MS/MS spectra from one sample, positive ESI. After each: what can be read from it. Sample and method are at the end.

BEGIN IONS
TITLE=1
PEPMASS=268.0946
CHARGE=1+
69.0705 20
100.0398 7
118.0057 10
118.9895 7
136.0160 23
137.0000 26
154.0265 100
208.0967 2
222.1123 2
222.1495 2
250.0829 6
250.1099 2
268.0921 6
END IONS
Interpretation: Likely calcium adduct ion: CaC7H20N2O6+. tR 2.9 min.

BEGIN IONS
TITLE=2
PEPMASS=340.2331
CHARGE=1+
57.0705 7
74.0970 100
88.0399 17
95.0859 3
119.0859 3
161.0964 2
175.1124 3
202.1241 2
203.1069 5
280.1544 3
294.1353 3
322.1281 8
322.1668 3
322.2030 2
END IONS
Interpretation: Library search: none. Candidate ion formulas, none certain: C15H34NO7+ 0.37. By mass alone: 88.0399 C3H6NO2+, 74.0970 C4H12N+. tR 2.5 min.

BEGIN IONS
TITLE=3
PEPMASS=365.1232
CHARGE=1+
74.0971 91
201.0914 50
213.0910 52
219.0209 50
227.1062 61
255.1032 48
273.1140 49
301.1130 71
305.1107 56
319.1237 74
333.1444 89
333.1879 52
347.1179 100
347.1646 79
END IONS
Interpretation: Composition C18H21O8+; not identified further. tR 2.5 min.

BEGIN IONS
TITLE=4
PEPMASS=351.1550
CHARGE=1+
74.0970 21 C4H12N+
157.1013 17 C12H13+
164.0708 19 C9H10NO2+
185.0961 18 C13H13O+
189.0909 19 C12H13O2+
245.0820 18 C14H13O4+
287.0948 18
291.1317 23
305.1043 17
305.1453 19
319.1292 58 C16H19N2O5+ (CH4O lost)
333.1010 22
333.1437 38
351.1541 100 precursor
END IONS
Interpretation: Tentative composition C17H23N2O6+. This scan alone may not settle the call. tR 2.7 min.

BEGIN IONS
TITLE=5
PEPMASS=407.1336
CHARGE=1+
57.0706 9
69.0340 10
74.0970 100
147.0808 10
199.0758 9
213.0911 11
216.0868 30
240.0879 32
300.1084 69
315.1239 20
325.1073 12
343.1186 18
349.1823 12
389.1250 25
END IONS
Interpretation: C20H23O9+; most likely C20H22O9 as [M+H]+. No structure assigned. Some main peaks are unassigned, so the spectrum may be mixed. tR 2.8 min.

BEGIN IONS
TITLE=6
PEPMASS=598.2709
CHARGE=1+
74.0971 8 C4H12N+
82.0658 6 C5H8N+
97.0654 3
110.0604 18 C6H8NO+
111.0442 9 C6H7O2+
124.0759 41 C7H10NO+
125.0597 37 C7H9O2+
128.0710 23 C6H10NO2+
142.0863 69 C7H12NO2+
166.0864 5 C9H12NO2+
170.0811 42 C8H12NO3+
184.0968 100 C9H14NO3+
202.1066 5
216.1222 10
END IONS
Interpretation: Tentative composition C25H44NO15+. tR 2.7 min.

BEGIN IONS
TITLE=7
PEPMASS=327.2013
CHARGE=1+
74.0971 13
89.0602 100 C4H9O2+
133.0862 26 C6H13O3+
135.0811 7 C9H11O+
147.0806 8 C10H11O+
175.0757 8 C11H11O2+
175.1123 8 C12H15O+
204.1095 8
217.0863 8
218.8478 8
221.0813 9
263.0930 9
309.1465 7
327.1976 15
END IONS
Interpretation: [M+H]+ of C14H30O8; best candidate, uncertain: heptaethylene glycol, OCCOCCOCCOCCOCCOCCOCCO. Likely class: Organooxygen compounds. tR 2.6 min.
Chance of each structure for C14H30O8 [M+H]+: heptaethylene glycol, OCCOCCOCCOCCOCCOCCOCCO (0.62); CCOC(O)COCCOCCOCCOCCOCCO (0.04); other (0.34)

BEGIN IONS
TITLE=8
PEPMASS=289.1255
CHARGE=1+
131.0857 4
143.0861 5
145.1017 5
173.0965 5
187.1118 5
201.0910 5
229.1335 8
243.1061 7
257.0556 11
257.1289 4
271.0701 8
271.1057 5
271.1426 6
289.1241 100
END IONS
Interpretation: Likely calcium adduct ion: CaC11H25N2O2S+. tR 2.6 min.

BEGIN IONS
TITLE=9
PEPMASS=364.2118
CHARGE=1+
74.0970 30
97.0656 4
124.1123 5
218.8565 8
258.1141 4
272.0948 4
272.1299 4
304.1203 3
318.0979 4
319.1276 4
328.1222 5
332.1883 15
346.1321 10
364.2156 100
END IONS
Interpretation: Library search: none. No formula scored well. By mass alone: 124.1123 C8H14N+, 74.0970 C4H12N+. tR 2.7 min.

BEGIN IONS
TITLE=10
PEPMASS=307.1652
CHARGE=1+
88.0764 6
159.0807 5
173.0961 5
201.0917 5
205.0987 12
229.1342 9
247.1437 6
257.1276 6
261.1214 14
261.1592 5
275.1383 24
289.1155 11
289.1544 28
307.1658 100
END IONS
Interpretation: Tentative composition C16H23N2O4+. tR 2.6 min.

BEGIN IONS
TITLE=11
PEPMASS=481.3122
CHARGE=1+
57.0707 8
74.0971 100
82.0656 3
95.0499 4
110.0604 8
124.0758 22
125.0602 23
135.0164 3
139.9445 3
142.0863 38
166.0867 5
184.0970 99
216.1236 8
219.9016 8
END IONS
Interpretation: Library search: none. Candidate ion formulas, none certain: C22H45N2O9+ 0.56. Under C22H45N2O9+: fragment formulas: 216.1236 C10H18NO4+, 184.0970 C9H14NO3+, 166.0867 C9H12NO2+, 142.0863 C7H12NO2+, 125.0602 C7H9O2+, 124.0758 C7H10NO+, 110.0604 C6H8NO+, 74.0971 C4H12N+, 57.0707 C4H9+. tR 2.7 min.

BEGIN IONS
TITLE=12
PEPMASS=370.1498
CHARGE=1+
57.0708 9 C4H9+
69.0343 5 C4H5O+
74.0970 100 C4H12N+
111.0435 5 C6H7O2+
124.0764 6 C7H10NO+
219.0579 10
264.1259 5
278.1096 5
307.1194 5
317.1026 6 C17H17O6+ (2 H2O + NH3 lost)
324.1063 5
334.1305 7
352.0983 6
352.1395 8 C17H22NO7+ (H2O lost)
END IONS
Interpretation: Tentative composition C17H24NO8+. tR 2.7 min.

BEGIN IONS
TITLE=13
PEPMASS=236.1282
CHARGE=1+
119.0859 4 C9H11+
148.0755 2 C9H10NO+ (C4H8O2 lost)
162.0918 4 C10H12NO+ (C3H6O2 lost)
176.0709 4 C10H10NO2+ (C3H8O lost)
176.1066 5 C11H14NO+ (C2H4O2 lost)
190.0512 2
190.0868 3 C11H12NO2+ (C2H6O lost)
190.1226 17 C12H16NO+ (CH2O2 lost)
204.1022 17 C12H14NO2+ (CH4O lost)
208.0979 2 C11H14NO3+ (C2H4 lost)
218.0803 5
218.1168 10
221.1044 4 C12H15NO3+•
236.1284 100 precursor
END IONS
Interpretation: C13H18NO3+; most likely C13H17NO3 as [M+H]+. No structure assigned. tR 2.6 min.

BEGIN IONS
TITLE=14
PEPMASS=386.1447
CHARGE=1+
57.0705 5 C4H9+
74.0970 100
83.0497 5 C5H7O+
89.0601 6 C4H9O2+
124.0763 5
218.8171 13
259.0973 6 C15H15O4+
277.1068 5 C15H17O5+
303.3196 6
305.1012 5
323.1136 6 C16H19O7+ (CH5NO2 lost)
333.1335 5
351.1067 6
368.1346 7 C17H22NO8+ (H2O lost)
END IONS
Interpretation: Tentative composition C17H24NO9+. tR 2.6 min.

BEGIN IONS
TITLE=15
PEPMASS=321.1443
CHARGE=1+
145.1015 11 C11H13+
159.0793 14
171.0803 11 C12H11O+
173.0964 12 C12H13O+
187.0759 13 C12H11O2+
187.1116 15 C13H15O+
201.0907 11 C13H13O2+
215.0701 11 C13H11O3+
229.0869 13 C14H13O3+ (C2H8N2O2 lost)
275.0957 12
289.1188 25 C15H17N2O4+ (CH4O lost)
303.0933 11
303.1324 32
321.1442 100 precursor
END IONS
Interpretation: C16H21N2O5+; most likely C16H20N2O5 as [M+H]+. No structure assigned. tR 2.6 min.
Chance of each structure for C16H20N2O5 [M+H]+: CC1CCC2C(OC(=O)C23CCN=N3)C(C)(O)C12C=CC(=O)O2 (0.09); COCCNC(=O)c1onc(-c2ccc(OC)cc2)c1C(C)O (0.07); CC1CCC2C(OC(=O)C23CCN=N3)C2(C)OC(=O)C=CC12O (0.06); other (0.78)

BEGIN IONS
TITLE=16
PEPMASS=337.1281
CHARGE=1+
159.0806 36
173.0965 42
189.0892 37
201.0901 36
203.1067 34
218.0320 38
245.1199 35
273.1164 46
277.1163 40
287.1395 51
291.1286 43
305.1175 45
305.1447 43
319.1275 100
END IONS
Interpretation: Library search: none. No formula scored well. tR 2.8 min.

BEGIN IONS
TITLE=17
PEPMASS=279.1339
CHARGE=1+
69.0341 14 C4H5O+
111.0444 42 C6H7O2+
163.0753 11 C10H11O2+
188.0930 13 C8H14NO4+ (C6H5N lost)
191.0702 27 C11H11O3+ (C3H8N2O lost)
203.1181 52 C12H15N2O+ (C2H4O3 lost)
219.0648 56 C12H11O4+ (C2H8N2 lost)
221.0446 27
229.0972 16 C13H13N2O2+ (CH6O2 lost)
233.1298 12 C13H17N2O2+ (CH2O2 lost)
247.1076 100 C13H15N2O3+ (CH4O lost)
261.0762 15
261.1232 18 C14H17N2O3+ (H2O lost)
279.1339 54 precursor
END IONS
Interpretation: Tentative composition C14H19N2O4+. tR 2.5 min.

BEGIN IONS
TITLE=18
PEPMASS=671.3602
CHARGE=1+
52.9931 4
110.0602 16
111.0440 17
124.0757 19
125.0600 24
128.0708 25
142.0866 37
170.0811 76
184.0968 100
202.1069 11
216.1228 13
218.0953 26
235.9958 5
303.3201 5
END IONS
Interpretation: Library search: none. No formula scored well. By mass alone: 170.0811 C8H12NO3+, 142.0866 C7H12NO2+, 128.0708 C6H10NO2+, 125.0600 C7H9O2+, 124.0757 C7H10NO+, 111.0440 C6H7O2+, 110.0602 C6H8NO+. tR 2.8 min.

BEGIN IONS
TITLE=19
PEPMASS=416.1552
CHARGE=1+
57.0705 5 C4H9+
74.0970 100
85.0286 5 C4H5O2+
89.0603 16 C4H9O2+
97.0652 5 C6H9O+
133.0863 6 C6H13O3+
153.0553 5 C8H9O3+
161.0968 5 C11H13O+
219.8168 12
289.1070 7 C16H17O5+
317.1028 5 C17H17O6+ (CH9NO4 lost)
353.1208 6
363.1046 9
381.1162 7
END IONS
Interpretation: Tentative composition C18H26NO10+. This scan alone may not settle the call. tR 2.8 min.

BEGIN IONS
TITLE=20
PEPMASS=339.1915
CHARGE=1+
74.0970 5 C4H12N+
145.1015 3 C11H13+
173.0966 3 C12H13O+
187.0756 3
201.0901 4
234.1127 3 C13H16NO3+
251.1389 52 C13H19N2O3+ (C4H8O2 lost)
265.1544 13 C14H21N2O3+ (C3H6O2 lost)
275.0937 3
293.1495 6 C15H21N2O4+ (C2H6O lost)
309.1448 12 C15H21N2O5+ (C2H6 lost)
321.1436 5
324.1678 46 C16H24N2O5+•
339.1923 100 precursor
END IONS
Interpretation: Tentative composition C17H27N2O5+. This scan alone may not settle the call. tR 2.8 min.

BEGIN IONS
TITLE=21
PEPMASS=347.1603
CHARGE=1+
213.1042 2
214.1095 4
241.0974 23 C14H13N2O2+
242.1050 10
255.1134 5 C15H15N2O2+ (C3H8O3 lost)
283.1071 6
287.1386 6
315.1338 100 C17H19N2O4+ (CH4O lost)
347.1604 18 precursor
END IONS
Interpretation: [M+H]+ of C18H22N2O5; a weak lead is COc1cc(-c2nc3c(n2O)C(=O)CC(C)(C)C3)cc(OC)c1OC or something close to it. tR 2.6 min.

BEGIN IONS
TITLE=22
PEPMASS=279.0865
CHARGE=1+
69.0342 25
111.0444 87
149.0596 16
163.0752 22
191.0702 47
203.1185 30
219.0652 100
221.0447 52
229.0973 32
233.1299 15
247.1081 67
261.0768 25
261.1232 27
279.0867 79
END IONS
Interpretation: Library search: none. No formula scored well. Losses from the precursor: H2O to 261.0768, C2H4O2 to 219.0652. By mass alone: 111.0444 C6H7O2+, 69.0342 C4H5O+. tR 2.6 min.

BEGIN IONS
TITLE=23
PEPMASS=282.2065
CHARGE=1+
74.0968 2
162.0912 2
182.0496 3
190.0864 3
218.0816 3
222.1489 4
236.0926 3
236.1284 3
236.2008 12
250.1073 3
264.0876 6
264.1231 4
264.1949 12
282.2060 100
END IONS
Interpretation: Composition C16H28NO3+; not identified further. tR 2.6 min.

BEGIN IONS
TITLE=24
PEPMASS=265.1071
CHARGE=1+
105.0697 65 C8H9+
131.0853 74 C10H11+
145.1013 80 C11H13+
147.1172 69 C11H15+
159.0801 88 C11H11O+
163.0756 86 C10H11O2+
173.0959 89 C12H13O+ (C2H4O4 lost)
177.0904 100
191.0706 67 C11H11O3+ (C3H6O2 lost)
191.1037 85
201.0914 63 C13H13O2+ (CH2O2 + H2O lost)
205.0869 61 C12H13O3+ (C2H4O2 lost)
219.1030 95 C13H15O3+ (CH2O2 lost)
247.1031 85
END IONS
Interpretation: Composition C14H17O5+; not identified further. tR 2.8 min.

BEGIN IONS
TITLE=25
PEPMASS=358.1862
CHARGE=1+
74.0245 10 C2H4NO2+
74.0971 100 C4H12N+
87.0448 16 C4H7O2+
89.0603 20 C4H9O2+
95.0863 17 C7H11+
103.0394 34 C4H7O3+
116.0714 10 C5H10NO2+
123.1044 17
133.0868 15 C6H13O3+
148.1124 10 C10H14N+
175.1116 26 C12H15O+
203.1059 19
217.0875 12
340.1795 11
END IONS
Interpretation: Tentative composition C17H28NO7+. tR 2.6 min.

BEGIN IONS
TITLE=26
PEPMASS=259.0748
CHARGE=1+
74.0065 9 C2H4NS+
80.0500 6 C5H6N+
114.0375 10 C5H8NS+
142.0322 100 C6H8NOS+
143.0854 2
170.0270 17 C7H8NO2S+ (C3H7NO2 lost)
185.0966 3
199.0531 2
199.0761 2
213.0692 11 C9H13N2O2S+ (CH2O2 lost)
213.0912 4
213.1273 2
220.1138 2
241.0959 3
END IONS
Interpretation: C10H15N2O4S+; most likely C10H14N2O4S as [M+H]+. No structure assigned. Likely class: Carboxylic acids and derivatives. tR 2.7 min.

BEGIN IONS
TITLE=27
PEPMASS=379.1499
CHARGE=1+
74.0970 100 C4H12N+
199.1113 53 C14H15O+
209.0958 44 C15H13O+
213.0903 73
218.1677 78 C15H22O+•
227.1059 50
269.1170 57 C17H17O3+
273.1141 46
301.1118 46
315.1262 53
333.1395 50
347.1228 50
347.1649 86
361.1368 78
END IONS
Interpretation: Tentative composition C18H23N2O7+. This spectrum alone may not be enough to confirm it. tR 2.7 min.

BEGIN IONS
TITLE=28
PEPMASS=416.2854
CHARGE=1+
57.0707 3
74.0970 34
87.0447 4 C4H7O2+
89.0602 100 C4H9O2+
95.0611 3
131.0707 2
133.0860 56 C6H13O3+
177.1122 14 C8H17O4+
335.1102 4
363.1062 3
371.2266 6
381.1180 2
END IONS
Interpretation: Tentative composition C18H42NO9+. tR 2.8 min.

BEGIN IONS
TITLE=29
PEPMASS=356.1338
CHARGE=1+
57.0706 9 C4H9+
74.0970 100 C4H12N+
109.0649 6 C7H9O+
143.0853 7 C11H11+
170.1287 8
176.1435 9 C12H18N+
214.9765 10
217.9608 18
278.1037 8 C14H16NO5+ (C2H6O3 lost)
292.1192 7 C15H18NO5+ (CH2O2 + H2O lost)
295.8919 12
310.1296 6 C15H20NO6+ (CH2O2 lost)
321.0953 8
338.1238 11 C16H20NO7+ (H2O lost)
END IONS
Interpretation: Tentative composition C16H22NO8+. tR 2.8 min.

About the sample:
Source given for the study: environmental samples
MS platform: Q Exactive HF
Study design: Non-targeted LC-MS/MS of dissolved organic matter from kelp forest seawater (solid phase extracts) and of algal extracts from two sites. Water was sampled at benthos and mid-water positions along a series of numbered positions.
Preparation in this study: Seawater extracted on PPL solid phase cartridges; algal tissue extracts; LC-MS/MS on Q Exactive HF.
Sample metadata: setting: kelp forest site 2; material: seawater dissolved organic matter; water position: Benthos; extract: PPL solid phase extraction
Project: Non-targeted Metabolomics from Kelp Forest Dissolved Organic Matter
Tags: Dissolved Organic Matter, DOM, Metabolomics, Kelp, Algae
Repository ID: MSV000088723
